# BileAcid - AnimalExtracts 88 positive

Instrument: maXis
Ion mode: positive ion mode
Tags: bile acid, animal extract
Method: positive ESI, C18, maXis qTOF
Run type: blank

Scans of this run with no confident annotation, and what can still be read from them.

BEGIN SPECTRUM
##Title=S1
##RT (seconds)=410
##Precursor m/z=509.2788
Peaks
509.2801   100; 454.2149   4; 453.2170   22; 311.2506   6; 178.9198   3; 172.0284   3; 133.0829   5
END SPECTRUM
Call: Neutral losses: C4H8 to 453.2170. [M+Na]+ of C29H43O4P; best candidate, uncertain: CC(C)(C)c1cc2c(c(C(C)(C)C)c1)OP(=O)(O)Oc1c(cc(C(C)(C)C)cc1C(C)(C)C)C2. This ion alone may not settle the call.

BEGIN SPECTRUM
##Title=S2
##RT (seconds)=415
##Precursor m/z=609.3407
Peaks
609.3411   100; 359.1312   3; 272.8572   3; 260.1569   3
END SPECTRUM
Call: Ion formula probably C34H50NaO8+. This scan alone may not settle the call.

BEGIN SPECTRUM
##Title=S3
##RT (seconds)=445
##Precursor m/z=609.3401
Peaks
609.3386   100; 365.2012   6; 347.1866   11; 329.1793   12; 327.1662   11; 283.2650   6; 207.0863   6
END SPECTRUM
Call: Ion formula probably C34H50NaO8+. This scan alone may not settle the call.
